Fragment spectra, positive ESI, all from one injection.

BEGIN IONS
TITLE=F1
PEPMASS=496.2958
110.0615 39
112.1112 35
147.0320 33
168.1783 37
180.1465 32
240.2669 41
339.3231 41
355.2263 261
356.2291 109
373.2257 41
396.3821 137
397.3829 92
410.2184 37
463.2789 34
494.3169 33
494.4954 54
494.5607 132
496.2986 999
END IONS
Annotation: Best ion formula, uncertain: C28H44NNaO3P+. This ion alone may not settle the call. Elutes at 7.9 min.

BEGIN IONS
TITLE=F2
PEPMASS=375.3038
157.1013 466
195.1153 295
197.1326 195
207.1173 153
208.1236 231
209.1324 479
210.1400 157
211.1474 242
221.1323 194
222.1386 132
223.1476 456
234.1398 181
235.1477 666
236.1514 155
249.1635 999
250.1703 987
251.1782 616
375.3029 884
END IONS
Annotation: Formula candidates: C20H43N2O2S+, score 0.12. Fragments with one fitting formula: 157.1013 C12H13+. Elutes at 7.9 min.

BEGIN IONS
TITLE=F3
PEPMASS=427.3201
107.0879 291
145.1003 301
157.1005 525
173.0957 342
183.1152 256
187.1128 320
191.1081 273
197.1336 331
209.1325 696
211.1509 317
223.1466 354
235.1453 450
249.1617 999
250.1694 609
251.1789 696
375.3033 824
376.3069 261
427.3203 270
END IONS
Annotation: Ion formula C28H43O3+; adduct and structure open. This scan alone may not settle the call. Elutes at 8.0 min.

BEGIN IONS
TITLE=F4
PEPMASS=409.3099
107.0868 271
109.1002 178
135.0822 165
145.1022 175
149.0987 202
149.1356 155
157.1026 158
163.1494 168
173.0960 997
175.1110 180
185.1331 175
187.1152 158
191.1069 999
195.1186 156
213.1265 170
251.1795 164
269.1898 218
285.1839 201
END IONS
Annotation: Best ion formula, uncertain: C28H41O2+. Elutes at 8.0 min.
Fragment ions: 269.1898 = C19H25O+; 251.1795 = C19H23+; 195.1186 = C15H15+; 191.1069 = C12H15O2+; 185.1331 = C14H17+; 173.0960 = C12H13O+; 163.1494 = C12H19+; 157.1026 = C12H13+; 145.1022 = C11H13+; 107.0868 = C8H11+

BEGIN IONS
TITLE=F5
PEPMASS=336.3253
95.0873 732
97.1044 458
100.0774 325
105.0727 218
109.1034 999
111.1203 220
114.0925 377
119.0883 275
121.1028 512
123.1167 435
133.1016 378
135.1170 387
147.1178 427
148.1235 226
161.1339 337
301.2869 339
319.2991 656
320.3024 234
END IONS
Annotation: Best ion formula, uncertain: C22H42NO+. This scan alone may not settle the call. Much of the strong signal is not assigned to this ion. Elutes at 8.0 min.

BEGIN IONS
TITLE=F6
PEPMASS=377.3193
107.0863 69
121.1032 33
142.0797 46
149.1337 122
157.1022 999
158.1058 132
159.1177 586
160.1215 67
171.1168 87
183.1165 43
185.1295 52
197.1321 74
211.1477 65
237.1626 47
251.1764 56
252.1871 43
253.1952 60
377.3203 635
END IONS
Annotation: Best ion formula, uncertain: C28H41+. Elutes at 8.1 min.
Fragment ions: 377.3203 = C28H41+ (precursor); 253.1952 = C19H25+; 211.1477 = C16H19+; 197.1321 = C15H17+; 183.1165 = C14H15+; 171.1168 = C13H15+; 159.1177 = C12H15+; 157.1022 = C12H13+; 149.1337 = C11H17+; 107.0863 = C8H11+

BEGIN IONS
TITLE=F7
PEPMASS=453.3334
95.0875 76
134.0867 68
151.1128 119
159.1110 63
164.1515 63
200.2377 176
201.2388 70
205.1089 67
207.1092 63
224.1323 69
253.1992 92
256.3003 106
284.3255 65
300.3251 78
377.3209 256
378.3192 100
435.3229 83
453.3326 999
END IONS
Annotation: Best ion formula, uncertain: C30H45O3+. The call may need more than this one scan. Elutes at 8.1 min.

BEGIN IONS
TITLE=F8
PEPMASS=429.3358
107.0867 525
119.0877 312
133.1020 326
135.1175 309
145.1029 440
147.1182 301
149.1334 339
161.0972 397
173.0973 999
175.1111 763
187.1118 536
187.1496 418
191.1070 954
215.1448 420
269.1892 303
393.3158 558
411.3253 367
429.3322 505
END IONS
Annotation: Neutral losses: H2O to 411.3253, 2 H2O to 393.3158. Fragments with one fitting formula: 149.1334 C11H17+, 147.1182 C11H15+, 135.1175 C10H15+, 133.1020 C10H13+, 107.0867 C8H11+. Elutes at 8.1 min.

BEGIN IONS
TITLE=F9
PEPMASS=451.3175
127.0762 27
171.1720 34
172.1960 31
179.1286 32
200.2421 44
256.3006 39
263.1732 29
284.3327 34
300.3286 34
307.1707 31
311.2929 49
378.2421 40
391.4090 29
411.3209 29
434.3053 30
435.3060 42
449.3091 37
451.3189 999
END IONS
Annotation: Ion formula C28H44NaO3+; adduct and structure open. This ion alone may not settle the call. Elutes at 8.2 min.

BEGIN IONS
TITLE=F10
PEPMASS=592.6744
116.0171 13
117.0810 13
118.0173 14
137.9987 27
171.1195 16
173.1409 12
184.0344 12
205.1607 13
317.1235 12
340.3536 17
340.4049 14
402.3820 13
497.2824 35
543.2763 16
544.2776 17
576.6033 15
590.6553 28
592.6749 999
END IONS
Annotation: Ion formula C41H86N+; adduct and structure open. This scan alone may not settle the call. Elutes at 8.2 min.

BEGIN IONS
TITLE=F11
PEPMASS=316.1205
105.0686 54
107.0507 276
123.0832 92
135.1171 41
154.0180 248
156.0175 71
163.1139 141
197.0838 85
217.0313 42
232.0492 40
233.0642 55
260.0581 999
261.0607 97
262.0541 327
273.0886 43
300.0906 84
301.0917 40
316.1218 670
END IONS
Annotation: [M+H]+ of C17H18ClN3O, probably Bumetrizole, Cc1cc(-n2nc3ccc(Cl)cc3n2)c(O)c(C(C)(C)C)c1. Likely class: Azoles. Elutes at 8.2 min.
Chance of each structure for C17H18ClN3O [M+H]+: Bumetrizole, Cc1cc(-n2nc3ccc(Cl)cc3n2)c(O)c(C(C)(C)C)c1, p=0.86; not listed, p=0.14
Fragment ions: 316.1218 = C17H19ClN3O+ (precursor); 300.0906 = C16H15ClN3O+ (CH4 lost); 260.0581 = C13H11ClN3O+ (*c1cc(C)cc(-n2nc3ccc(Cl)cc3n2)c1O); 197.0838 = C10H14ClN2+; 154.0180 = C6H5ClN3+ (*n1nc2ccc(Cl)cc2n1); 135.1171 = C10H15+

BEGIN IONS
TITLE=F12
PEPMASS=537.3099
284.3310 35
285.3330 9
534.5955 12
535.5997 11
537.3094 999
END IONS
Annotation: Best ion formula, uncertain: C31H47NaO4P+. This ion alone may not settle the call. Elutes at 8.2 min.

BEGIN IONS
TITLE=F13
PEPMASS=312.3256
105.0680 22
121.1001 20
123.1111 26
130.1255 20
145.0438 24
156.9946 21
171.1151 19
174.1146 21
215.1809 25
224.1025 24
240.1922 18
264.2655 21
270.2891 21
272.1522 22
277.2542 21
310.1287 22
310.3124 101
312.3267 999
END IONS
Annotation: Best ion formula, uncertain: C20H42NO+. Elutes at 8.3 min.

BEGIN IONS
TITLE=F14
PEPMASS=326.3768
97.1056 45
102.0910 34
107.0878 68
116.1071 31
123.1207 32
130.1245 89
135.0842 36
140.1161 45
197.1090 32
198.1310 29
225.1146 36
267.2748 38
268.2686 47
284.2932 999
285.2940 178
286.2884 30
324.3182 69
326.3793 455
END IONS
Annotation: Best ion formula, uncertain: C22H48N+. This scan alone may not settle the call. Elutes at 8.3 min.

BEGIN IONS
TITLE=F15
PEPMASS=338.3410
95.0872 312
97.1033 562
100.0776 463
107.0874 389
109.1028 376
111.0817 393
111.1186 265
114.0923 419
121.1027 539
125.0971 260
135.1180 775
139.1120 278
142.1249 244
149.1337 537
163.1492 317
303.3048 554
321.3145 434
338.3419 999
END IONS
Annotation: Likely formula C22H43NO ([M+H]+, ion C22H44NO+). Likely class: Fatty Acyls. Elutes at 8.4 min.
Fragment ions: 338.3419 = C22H44NO+ (precursor); 321.3145 = C22H41O+ (NH3 lost); 303.3048 = C22H39+ (H2O + NH3 lost); 163.1492 = C12H19+; 149.1337 = C11H17+; 139.1120 = C9H15O+; 135.1180 = C10H15+; 125.0971 = C8H13O+; 121.1027 = C9H13+; 114.0923 = C6H12NO+; 111.0817 = C7H11O+

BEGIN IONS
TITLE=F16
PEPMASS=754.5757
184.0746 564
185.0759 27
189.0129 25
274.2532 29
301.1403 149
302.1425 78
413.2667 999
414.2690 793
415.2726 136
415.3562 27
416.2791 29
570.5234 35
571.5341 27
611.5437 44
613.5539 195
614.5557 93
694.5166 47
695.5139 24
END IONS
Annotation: Best ion formula, uncertain: C43H81NO7P+. Likely class: Glycerophospholipids. Elutes at 8.4 min.
Fragment ions: 694.5166 = C40H73NO6P+ (C3H8O lost); 613.5539 = C41H73O3+; 611.5437 = C41H71O3+; 413.2667 = C19H42O7P+; 301.1403 = C11H26O7P+; 184.0746 = C5H15NO4P+

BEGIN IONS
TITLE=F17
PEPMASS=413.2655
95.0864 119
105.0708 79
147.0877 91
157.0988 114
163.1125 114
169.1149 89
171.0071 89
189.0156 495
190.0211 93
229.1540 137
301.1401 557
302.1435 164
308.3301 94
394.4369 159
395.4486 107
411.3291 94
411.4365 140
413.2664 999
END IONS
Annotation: Tentatively Diisooctyl phthalate, CC(C)CCCCCOC(=O)c1ccccc1C(=O)OCCCCCC(C)C or a related isomer (C24H38O4, [M+Na]+). Likely class: Benzene and substituted derivatives. Elutes at 8.4 min.
Chance of each structure for C24H38O4 [M+Na]+: Dioctyl Phthalate, CCCCCCCCOC(=O)c1ccccc1C(=O)OCCCCCCCC, p=0.25; Diisooctyl phthalate, CC(C)CCCCCOC(=O)c1ccccc1C(=O)OCCCCCC(C)C, p=0.20; CCCCCCC(C)OC(=O)c1ccccc1C(=O)OC(C)CCCCCC, p=0.05; not listed, p=0.50
Fragment ions: 413.2664 = C24H38NaO4+ (precursor); 301.1401 = C16H22NaO4+; 189.0156 = C8H6NaO4+; 163.1125 = C11H15O+; 105.0708 = C8H9+; 95.0864 = C7H11+

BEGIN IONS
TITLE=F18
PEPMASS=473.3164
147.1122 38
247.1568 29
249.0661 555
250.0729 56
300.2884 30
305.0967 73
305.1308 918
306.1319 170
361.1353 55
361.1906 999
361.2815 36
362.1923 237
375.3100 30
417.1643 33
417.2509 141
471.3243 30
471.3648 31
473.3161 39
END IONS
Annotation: Best ion formula, uncertain: C29H46O3P+. This scan alone may not settle the call. Elutes at 8.4 min.

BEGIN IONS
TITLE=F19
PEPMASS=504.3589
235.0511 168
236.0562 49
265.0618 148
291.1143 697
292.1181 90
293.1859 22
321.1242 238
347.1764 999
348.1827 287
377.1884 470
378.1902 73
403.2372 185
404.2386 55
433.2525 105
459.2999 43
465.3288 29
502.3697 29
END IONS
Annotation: [M+NH4]+ of C30H47O3P; best candidate, uncertain: bis(2,4-ditert-butylphenyl) ethyl phosphite, CCOP(Oc1ccc(C(C)(C)C)cc1C(C)(C)C)Oc1ccc(C(C)(C)C)cc1C(C)(C)C. This scan alone may not settle the call. Elutes at 8.5 min.
Chance of each structure for C30H47O3P [M+NH4]+: bis(2,4-ditert-butylphenyl) ethyl phosphite, CCOP(Oc1ccc(C(C)(C)C)cc1C(C)(C)C)Oc1ccc(C(C)(C)C)cc1C(C)(C)C, p=0.58; not listed, p=0.42
Fragment ions: 347.1764 = C20H28O3P+; 291.1143 = C16H20O3P+; 235.0511 = C12H12O3P+

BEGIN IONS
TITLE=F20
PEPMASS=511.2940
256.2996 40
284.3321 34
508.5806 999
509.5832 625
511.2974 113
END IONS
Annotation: Ion formula C29H45NaO4P+; adduct and structure open. This ion alone may not settle the call. Much of the strong signal is not assigned to this ion. Elutes at 8.5 min.

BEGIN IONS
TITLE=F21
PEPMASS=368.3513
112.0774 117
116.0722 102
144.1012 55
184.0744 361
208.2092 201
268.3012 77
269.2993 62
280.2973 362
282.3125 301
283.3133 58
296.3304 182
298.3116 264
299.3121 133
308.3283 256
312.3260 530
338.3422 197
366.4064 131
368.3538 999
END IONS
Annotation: Neutral losses: CH2O to 338.3422. Elutes at 8.6 min.

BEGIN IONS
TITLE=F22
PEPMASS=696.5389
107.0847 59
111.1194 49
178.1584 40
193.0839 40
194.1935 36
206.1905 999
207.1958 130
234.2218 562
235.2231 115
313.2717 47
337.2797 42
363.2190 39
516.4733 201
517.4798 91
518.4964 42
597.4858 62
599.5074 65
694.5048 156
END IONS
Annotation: A weak lead: HexCer 34:3;O2, C40H73NO8, [M+H]+. Elutes at 8.7 min.
Fragment ions: 599.5074 = C39H67O4+ (CH7NO4 lost); 597.4858 = C39H65O4+ (CH9NO4 lost); 518.4964 = C34H64NO2+; 517.4798 = C38H61+; 234.2218 = C16H28N+; 206.1905 = C14H24N+

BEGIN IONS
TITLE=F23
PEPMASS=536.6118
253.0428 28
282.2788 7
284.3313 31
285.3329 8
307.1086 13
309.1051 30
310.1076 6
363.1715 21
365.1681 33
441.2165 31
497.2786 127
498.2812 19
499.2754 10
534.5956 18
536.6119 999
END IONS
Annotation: Best ion formula, uncertain: C37H78N+. This scan alone may not settle the call. Elutes at 8.8 min.

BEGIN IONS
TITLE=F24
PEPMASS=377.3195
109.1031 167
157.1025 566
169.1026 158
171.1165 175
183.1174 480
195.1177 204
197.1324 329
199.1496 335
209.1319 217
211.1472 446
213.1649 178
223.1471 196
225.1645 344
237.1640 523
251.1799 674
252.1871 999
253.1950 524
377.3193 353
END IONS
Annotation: Best ion formula, uncertain: C28H41+. Elutes at 8.9 min.
Chance of each structure: CC(C)C(C)C=CC(C)C1CC=C2C3=C(CCC21C)C1(C)CCC(O)CC1=CC3 as [M+H-H2O]+, p=0.08; CC(C)C(C)C=CC(C)C1CCC2C3=CC=C4C=CCCC4(C)C3=CCC21C as [M+H]+, p=0.07; not listed, p=0.85
Fragment ions: 377.3193 = C28H41+ (precursor); 253.1950 = C19H25+; 252.1871 = C19H24+•; 251.1799 = C19H23+; 237.1640 = C18H21+; 225.1645 = C17H21+; 213.1649 = C16H21+; 209.1319 = C16H17+; 199.1496 = C15H19+; 197.1324 = C15H17+; 195.1177 = C15H15+; 183.1174 = C14H15+; 171.1165 = C13H15+; 169.1026 = C13H13+; 157.1025 = C12H13+

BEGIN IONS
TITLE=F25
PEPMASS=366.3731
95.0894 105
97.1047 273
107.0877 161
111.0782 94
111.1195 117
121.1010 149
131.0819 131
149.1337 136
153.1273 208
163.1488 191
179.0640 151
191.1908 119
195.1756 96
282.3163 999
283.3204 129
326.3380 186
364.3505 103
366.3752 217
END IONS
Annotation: Best ion formula, uncertain: C24H48NO+. This scan alone may not settle the call. Elutes at 9.0 min.
Fragment ions: 366.3752 = C24H48NO+ (precursor); 282.3163 = C19H40N+ (C5H8O lost); 195.1756 = C13H23O+; 163.1488 = C12H19+; 153.1273 = C10H17O+; 149.1337 = C11H17+; 121.1010 = C9H13+

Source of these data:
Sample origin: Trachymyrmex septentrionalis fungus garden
Mass spectrometer: maXis
Study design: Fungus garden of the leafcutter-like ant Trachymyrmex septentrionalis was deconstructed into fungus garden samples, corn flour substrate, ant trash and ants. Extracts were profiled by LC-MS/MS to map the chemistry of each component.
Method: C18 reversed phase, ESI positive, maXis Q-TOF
Material: fungus garden
Extract: dichloromethane:methanol 2:1
Study: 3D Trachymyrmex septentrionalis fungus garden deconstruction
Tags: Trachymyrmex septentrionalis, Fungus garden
